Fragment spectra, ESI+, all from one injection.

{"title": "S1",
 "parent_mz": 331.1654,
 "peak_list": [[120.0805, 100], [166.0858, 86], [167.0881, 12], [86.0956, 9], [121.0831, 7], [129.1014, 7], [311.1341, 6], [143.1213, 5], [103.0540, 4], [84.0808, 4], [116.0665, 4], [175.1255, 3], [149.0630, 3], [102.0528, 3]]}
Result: Tentatively Phenylalanine, NC(Cc1ccccc1)C(=O)O (C9H11NO2, [2M+H]+). This ion alone may not settle the call. Estimated probability 0.65. RT = 0.7 min.
Peaks: m/z 166.0858 C9H12NO2+ | m/z 120.0805 C8H10N+ | m/z 103.0540 C8H7+ | m/z 86.0956 C5H12N+ | m/z 84.0808 C5H10N+

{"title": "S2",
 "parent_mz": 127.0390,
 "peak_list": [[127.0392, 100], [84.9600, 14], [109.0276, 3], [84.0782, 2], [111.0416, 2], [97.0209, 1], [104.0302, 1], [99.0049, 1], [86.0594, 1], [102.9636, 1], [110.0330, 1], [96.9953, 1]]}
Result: Neutral losses: H2O to 109.0276. RT = 1.1 min

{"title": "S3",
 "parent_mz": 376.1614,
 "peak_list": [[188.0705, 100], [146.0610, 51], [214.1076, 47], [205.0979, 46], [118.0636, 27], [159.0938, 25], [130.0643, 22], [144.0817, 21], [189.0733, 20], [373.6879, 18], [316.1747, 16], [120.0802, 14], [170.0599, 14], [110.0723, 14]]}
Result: Neutral losses: C6H10O5 to 214.1076. Low-mass fragments fit 144.0817 C10H10N+, 120.0802 C8H10N+. RT = 1.4 min

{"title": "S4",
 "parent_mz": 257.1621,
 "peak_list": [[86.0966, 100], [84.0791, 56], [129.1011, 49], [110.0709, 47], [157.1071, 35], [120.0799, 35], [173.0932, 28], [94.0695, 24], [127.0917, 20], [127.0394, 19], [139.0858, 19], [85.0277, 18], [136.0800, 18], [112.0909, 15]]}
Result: Low-mass fragments fit 110.0709 C5H8N3+, 86.0966 C5H12N+. RT = 1.4 min

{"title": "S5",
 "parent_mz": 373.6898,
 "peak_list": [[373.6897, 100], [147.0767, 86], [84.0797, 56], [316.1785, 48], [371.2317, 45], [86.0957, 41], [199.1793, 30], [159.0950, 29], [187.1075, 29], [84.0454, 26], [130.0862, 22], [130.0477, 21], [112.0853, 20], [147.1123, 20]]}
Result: Low-mass fragments fit 147.1123 C6H15N2O2+, 147.0767 C5H11N2O3+, 86.0957 C5H12N+, 84.0454 C4H6NO+. RT = 1.6 min

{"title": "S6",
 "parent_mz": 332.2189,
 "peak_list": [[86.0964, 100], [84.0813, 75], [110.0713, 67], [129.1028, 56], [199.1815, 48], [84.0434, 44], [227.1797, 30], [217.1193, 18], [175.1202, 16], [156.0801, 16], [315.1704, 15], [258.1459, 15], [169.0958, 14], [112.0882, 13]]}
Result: Tentative composition C15H30N3O5+. Estimated probability 0.57. RT = 2.1 min.
Peaks: m/z 258.1459 C11H20N3O4+ (loss of C4H10O) | m/z 217.1193 C9H17N2O4+ | m/z 199.1815 C11H23N2O+ | m/z 156.0801 C11H10N+ | m/z 129.1028 C6H13N2O+ | m/z 110.0713 C5H8N3+ | m/z 86.0964 C5H12N+ | m/z 84.0813 C5H10N+
Chance of each structure for C15H29N3O5 [M+H]+: Ile-Ile-Ser, CCC(C)C(N)C(=O)NC(C(=O)NC(CO)C(=O)O)C(C)CC: 20% | Ile-Leu-Ser, CCC(C)C(N)C(=O)NC(CC(C)C)C(=O)NC(CO)C(=O)O: 12% | Leu-Leu-Ser, CC(C)CC(N)C(=O)NC(CC(C)C)C(=O)NC(CO)C(=O)O: 7% | Leu-Ile-Ser, CCC(C)C(NC(=O)C(N)CC(C)C)C(=O)NC(CO)C(=O)O: 6% | something else: 55%

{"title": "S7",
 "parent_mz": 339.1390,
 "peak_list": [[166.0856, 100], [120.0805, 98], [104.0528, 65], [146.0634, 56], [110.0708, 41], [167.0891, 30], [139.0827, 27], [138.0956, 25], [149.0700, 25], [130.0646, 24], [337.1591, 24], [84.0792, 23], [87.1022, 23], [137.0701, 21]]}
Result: Low-mass fragments fit 130.0646 C9H8N+, 120.0805 C8H10N+, 110.0708 C5H8N3+. RT = 2.9 min

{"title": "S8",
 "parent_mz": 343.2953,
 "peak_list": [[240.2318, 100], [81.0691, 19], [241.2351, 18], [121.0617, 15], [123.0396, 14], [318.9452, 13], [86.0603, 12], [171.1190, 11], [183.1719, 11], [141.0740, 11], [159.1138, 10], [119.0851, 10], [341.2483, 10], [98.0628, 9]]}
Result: Tentative composition C19H39N2O3+. Estimated probability 0.52. RT = 3.6 min.
Peaks: m/z 240.2318 C15H30NO+ | m/z 159.1138 C7H15N2O2+ | m/z 121.0617 C3H9N2O3+ | m/z 119.0851 C9H11+ | m/z 86.0603 C4H8NO+ | m/z 81.0691 C6H9+

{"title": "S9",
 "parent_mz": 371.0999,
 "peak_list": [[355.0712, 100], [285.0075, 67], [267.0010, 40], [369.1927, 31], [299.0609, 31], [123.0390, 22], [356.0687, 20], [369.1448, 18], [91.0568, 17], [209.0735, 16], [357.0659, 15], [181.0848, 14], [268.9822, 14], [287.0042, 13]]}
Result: Tentative composition C20H14F3N2O2+. This ion alone may not settle the call. RT = 5.6 min

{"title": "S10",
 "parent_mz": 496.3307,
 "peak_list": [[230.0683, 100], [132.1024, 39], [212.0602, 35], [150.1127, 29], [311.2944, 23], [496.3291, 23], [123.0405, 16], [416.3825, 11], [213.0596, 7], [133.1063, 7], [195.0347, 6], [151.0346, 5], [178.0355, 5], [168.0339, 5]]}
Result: Ion C24H50NO7S+, likely [M+H]+ of C24H49NO7S; structure open. A better scan would help confirm this. Estimated probability 0.86. RT = 6.1 min.
Peaks: m/z 496.3291 precursor | m/z 311.2944 C20H39O2+ | m/z 230.0683 C6H16NO6S+ | m/z 213.0596 C10H13O3S+ | m/z 212.0602 C6H14NO5S+ | m/z 178.0355 C5H8NO6+ | m/z 168.0339 C4H10NO4S+ | m/z 150.1127 C6H16NO3+ | m/z 132.1024 C6H14NO2+
Chance of each structure for C24H49NO7S [M+H]+: CCCCCCCCCCCCCCCCCC(=O)OCCN(CCO)CCOS(=O)(=O)O (in silico): 17% | something else: 83%

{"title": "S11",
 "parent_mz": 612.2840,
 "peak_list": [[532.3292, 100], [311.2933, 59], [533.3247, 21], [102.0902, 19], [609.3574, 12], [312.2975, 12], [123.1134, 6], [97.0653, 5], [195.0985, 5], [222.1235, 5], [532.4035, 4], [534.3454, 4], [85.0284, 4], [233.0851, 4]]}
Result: Neutral losses: SO3 to 532.3292. Low-mass fragments fit 97.0653 C6H9O+. RT = 6.1 min

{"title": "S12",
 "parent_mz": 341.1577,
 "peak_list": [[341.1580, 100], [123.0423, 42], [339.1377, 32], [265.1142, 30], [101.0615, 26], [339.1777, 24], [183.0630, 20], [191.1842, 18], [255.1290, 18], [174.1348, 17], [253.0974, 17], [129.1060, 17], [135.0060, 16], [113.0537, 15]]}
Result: Tentative composition C15H26NaO7+. The call may need more than this one scan. Some main peaks are unassigned, so the spectrum may be mixed. RT = 6.7 min

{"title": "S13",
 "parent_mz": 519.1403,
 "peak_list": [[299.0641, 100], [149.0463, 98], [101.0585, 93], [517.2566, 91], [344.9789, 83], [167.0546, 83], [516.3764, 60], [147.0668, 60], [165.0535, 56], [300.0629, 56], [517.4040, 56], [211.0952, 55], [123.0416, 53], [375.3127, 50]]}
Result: Likely siloxane background ion. A better scan would help confirm this. Estimated probability 0.93. RT = 7.8 min

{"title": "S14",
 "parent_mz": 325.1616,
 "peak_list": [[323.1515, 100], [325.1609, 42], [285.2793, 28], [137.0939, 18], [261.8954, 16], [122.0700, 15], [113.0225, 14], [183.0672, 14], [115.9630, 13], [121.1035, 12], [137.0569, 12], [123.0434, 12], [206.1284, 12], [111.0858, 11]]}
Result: Tentative composition C15H26NaO6+. The call may need more than this one scan. Some main peaks are unassigned, so the spectrum may be mixed. RT = 8.0 min

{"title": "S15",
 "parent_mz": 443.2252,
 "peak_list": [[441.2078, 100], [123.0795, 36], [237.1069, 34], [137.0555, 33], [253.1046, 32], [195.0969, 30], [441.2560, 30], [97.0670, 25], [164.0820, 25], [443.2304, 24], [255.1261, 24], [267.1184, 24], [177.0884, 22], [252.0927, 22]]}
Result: Not annotated. RT = 9.1 min

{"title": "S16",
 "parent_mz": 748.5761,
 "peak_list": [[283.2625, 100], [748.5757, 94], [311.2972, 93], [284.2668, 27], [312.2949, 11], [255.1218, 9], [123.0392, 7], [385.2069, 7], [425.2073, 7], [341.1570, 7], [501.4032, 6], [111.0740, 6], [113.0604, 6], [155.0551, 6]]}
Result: Low-mass fragments fit 113.0604 C6H9O2+. RT = 9.7 min

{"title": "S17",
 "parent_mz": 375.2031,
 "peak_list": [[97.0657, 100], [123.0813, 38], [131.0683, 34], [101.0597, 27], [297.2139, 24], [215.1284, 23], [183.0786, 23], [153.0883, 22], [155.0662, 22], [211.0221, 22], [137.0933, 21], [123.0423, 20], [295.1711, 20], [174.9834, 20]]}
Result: Low-mass fragments fit 123.0813 C8H11O+, 97.0657 C6H9O+. RT = 9.9 min

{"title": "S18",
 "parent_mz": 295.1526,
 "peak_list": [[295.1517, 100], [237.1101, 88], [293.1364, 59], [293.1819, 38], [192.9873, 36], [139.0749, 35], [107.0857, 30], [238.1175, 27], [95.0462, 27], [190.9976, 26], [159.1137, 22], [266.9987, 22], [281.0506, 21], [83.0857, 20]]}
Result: Likely inorganic or metal-containing ion. A better scan would help confirm this. Estimated probability 0.77. RT = 10.0 min

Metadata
Sample origin: Eggerthella lenta
MS platform: maXis
Preparation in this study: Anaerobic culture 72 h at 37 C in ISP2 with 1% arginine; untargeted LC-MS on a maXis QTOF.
Setting: anaerobic, 37 C
Medium: ISP2 with 1% arginine
Method: maXis
Strain: Valencia
Time: 72 h
Dataset: UCSF E lenta cultures of 30 isolates
